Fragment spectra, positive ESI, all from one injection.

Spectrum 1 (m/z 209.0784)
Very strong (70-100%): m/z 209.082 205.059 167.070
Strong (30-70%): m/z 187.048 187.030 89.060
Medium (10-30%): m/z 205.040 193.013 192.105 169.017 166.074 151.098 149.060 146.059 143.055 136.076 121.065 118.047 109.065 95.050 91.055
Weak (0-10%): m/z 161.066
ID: Neutral losses: HNCO to 166.074. Low-mass fragments fit 136.076 C8H10NO+, 109.065 C7H9O+, 95.050 C6H7O+, 89.060 C4H9O2+. Possible markers: 89.060 (polyethylene glycol unit). No confident formula. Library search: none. RT 0.9 min.

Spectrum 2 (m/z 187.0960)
Very strong (70-100%): m/z 146.060 141.091 [C8H13O2+ (loss of CH2O2)] 99.081 [C6H11O+ (loss of C3H4O3)] 81.070 [C6H9+ (loss of C3H6O4)]
Strong (30-70%): m/z 187.096 [C9H15O4+ (precursor)] 169.086 [C9H13O3+ (loss of H2O)] 127.075 [C7H11O2+ (loss of C2H4O2)] 126.091 123.081 [C8H11O+ (loss of CH2O2 + H2O)] 113.060 [C6H9O2+ (loss of C3H6O2)] 109.065 [C7H9O+ (loss of C2H6O3)] 99.044 [C5H7O2+ (loss of C4H8O2)] 85.065 [C5H9O+ (loss of C4H6O3)]
Medium (10-30%): m/z 163.942 151.075 [C9H11O2+ (loss of 2 H2O)] 118.065 118.047 111.044 [C6H7O2+ (loss of C3H8O2)] 97.066 95.086 [C7H11+ (loss of C2H4O4)] 95.050 [C6H7O+ (loss of C3H8O3)] 88.022
ID: C9H15O4+; most likely C9H14O4 as [M+H]+. No structure assigned. RT 0.9 min.

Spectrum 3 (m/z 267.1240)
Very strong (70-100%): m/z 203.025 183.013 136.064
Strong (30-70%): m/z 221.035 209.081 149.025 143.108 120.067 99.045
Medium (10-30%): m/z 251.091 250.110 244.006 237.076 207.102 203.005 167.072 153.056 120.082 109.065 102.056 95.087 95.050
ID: Low-mass fragments fit 109.065 C7H9O+. No confident formula. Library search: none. RT 0.9 min.

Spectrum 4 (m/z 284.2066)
Very strong (70-100%): m/z 239.149 [C10H23O6+ (loss of C2H7N)]
Strong (30-70%): m/z 133.086 [C6H13O3+ (loss of C6H17NO3)] 89.060 [C4H9O2+ (loss of C8H21NO4)]
Medium (10-30%): m/z 240.152
Weak (0-10%): m/z 177.112 151.096 [C6H15O4+ (loss of C6H15NO2)] 134.089
ID: Tentatively 3,6,9,12,15-Pentaoxaheptadecan-1-ol, CCOCCOCCOCCOCCOCCO (C12H26O6, [M+NH4]+). Class: Organooxygen compounds. RT 0.9 min.
Possible structures for C12H26O6 [M+NH4]+ (probability): 3,6,9,12,15-Pentaoxaheptadecan-1-ol, CCOCCOCCOCCOCCOCCO, p=55%; other, p=45%

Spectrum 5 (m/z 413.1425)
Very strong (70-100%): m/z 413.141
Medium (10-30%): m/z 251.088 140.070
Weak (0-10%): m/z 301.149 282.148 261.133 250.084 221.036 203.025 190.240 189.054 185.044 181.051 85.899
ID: C17H26NaO10+; most likely C17H26O10 as [M+Na]+. No structure assigned. RT 0.9 min.

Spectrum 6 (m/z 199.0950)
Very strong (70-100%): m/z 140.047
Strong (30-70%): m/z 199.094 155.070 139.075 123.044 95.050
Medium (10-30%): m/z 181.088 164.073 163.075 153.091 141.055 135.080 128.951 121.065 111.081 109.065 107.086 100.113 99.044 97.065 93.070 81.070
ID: Neutral losses: 2 H2O to 163.075, CH2O2 to 153.091, C2H4O2 to 139.075, CH2O2 + H2O to 135.080. Low-mass fragments fit 141.055 C7H9O3+, 123.044 C7H7O2+, 121.065 C8H9O+, 111.081 C7H11O+, 109.065 C7H9O+, 107.086 C8H11+, 99.044 C5H7O2+, 97.065 C6H9O+, 95.050 C6H7O+, 93.070 C7H9+. No confident formula. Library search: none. RT 0.9 min.

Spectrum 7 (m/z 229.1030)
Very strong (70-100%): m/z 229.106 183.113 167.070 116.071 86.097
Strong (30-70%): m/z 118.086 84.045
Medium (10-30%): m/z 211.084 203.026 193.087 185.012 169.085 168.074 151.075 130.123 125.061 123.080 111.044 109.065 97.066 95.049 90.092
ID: Low-mass fragments fit 84.045 C4H6NO+. Possible markers: 84.045 (glutamate or glutamine fragment). No confident formula. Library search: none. RT 0.9 min.

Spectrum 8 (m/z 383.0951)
Very strong (70-100%): m/z 383.094 [C15H20NaO10+ (precursor)]
Medium (10-30%): m/z 221.042 [C9H10NaO5+ (loss of C6H10O5)] 185.042 [C6H10NaO5+ (loss of C9H10O5)] 140.070
Weak (0-10%): m/z 345.880 305.161 252.076 225.112 [C12H17O4+ (loss of C3H3NaO6)] 225.039 [C10H9O6+ (loss of C5H11NaO4)] 203.025 184.075 183.102 [C10H15O3+ (loss of C5H5NaO7)] 157.809 127.066 125.097 [C8H13O+] 118.087 107.087 103.041 87.045 [C4H7O2+] 86.098
ID: Composition C15H20NaO10+; not identified further. RT 0.9 min.

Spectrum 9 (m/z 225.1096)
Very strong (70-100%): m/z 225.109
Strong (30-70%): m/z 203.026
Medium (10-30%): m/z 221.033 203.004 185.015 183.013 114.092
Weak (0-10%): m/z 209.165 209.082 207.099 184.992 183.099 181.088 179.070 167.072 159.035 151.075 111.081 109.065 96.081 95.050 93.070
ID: C10H18NaO4+; most likely C10H18O4 as [M+Na]+. No structure assigned. RT 1.0 min.

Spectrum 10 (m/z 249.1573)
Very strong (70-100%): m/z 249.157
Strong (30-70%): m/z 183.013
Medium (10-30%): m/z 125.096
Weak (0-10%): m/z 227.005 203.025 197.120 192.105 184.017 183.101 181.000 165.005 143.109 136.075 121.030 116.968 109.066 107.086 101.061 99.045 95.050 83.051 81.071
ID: Composition C12H22N2NaO2+; not identified further. A better scan would help confirm this. RT 1.0 min.

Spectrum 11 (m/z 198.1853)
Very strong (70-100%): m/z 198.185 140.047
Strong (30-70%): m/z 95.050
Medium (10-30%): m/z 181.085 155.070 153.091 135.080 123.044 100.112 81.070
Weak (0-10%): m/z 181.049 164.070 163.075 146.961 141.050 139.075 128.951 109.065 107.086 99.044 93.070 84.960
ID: C12H24NO+; most likely C12H23NO as [M+H]+. No structure assigned. Some main peaks are unassigned, so the spectrum may be mixed. RT 1.0 min.

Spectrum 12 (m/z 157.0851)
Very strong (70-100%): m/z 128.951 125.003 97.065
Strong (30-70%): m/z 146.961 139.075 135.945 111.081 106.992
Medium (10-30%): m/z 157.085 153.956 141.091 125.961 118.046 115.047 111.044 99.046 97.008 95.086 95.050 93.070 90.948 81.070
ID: C8H13O3+; most likely C8H12O3 as [M+H]+. No structure assigned. Some main peaks are unassigned, so the spectrum may be mixed. RT 1.0 min.

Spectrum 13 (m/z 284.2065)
Very strong (70-100%): m/z 239.149 [C10H23O6+ (loss of C2H7N)]
Strong (30-70%): m/z 133.086 [C6H13O3+ (loss of C6H17NO3)] 89.060 [C4H9O2+ (loss of C8H21NO4)]
Medium (10-30%): m/z 240.152
Weak (0-10%): m/z 195.123 [C8H19O5+ (loss of C4H11NO)] 177.112 151.096 [C6H15O4+ (loss of C6H15NO2)]
ID: Tentatively 3,6,9,12,15-Pentaoxaheptadecan-1-ol, CCOCCOCCOCCOCCOCCO (C12H26O6, [M+NH4]+). Class: Organooxygen compounds. RT 1.0 min.
Possible structures for C12H26O6 [M+NH4]+ (probability): 3,6,9,12,15-Pentaoxaheptadecan-1-ol, CCOCCOCCOCCOCCOCCO, p=55%; other, p=45%

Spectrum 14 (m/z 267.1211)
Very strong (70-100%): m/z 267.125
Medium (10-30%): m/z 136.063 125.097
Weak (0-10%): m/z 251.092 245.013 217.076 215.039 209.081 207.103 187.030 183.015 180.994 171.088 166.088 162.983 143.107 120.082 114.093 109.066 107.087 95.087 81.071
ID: Low-mass fragments fit 171.088 C6H11N4O2+, 125.097 C8H13O+. No confident formula. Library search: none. RT 1.0 min.

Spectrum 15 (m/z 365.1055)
Very strong (70-100%): m/z 365.104 [C12H22NaO11+ (precursor)]
Strong (30-70%): m/z 203.053 [C6H12NaO6+ (loss of C6H10O5)]
Medium (10-30%): m/z 188.073 185.042 [C6H10NaO5+ (loss of C6H12O6)]
Weak (0-10%): m/z 349.147 349.080 332.117 304.149 303.089 303.059 229.099 223.047 204.058 183.101 [C10H15O3+ (loss of C2H7NaO8)] 167.072 151.041 146.061 143.108 125.097 [C8H13O+] 123.045 97.030 86.098
ID: C12H22NaO11+; most likely C12H22O11 as [M+Na]+. No structure assigned. RT 1.0 min.

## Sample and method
Listed for the study as a whole: Homo sapiens, environmental samples
Mass spectrometer: Orbitrap (Q-Exactive)
Study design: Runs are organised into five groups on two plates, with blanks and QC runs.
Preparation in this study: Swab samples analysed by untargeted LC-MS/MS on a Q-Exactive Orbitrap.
Sample metadata: material: swab
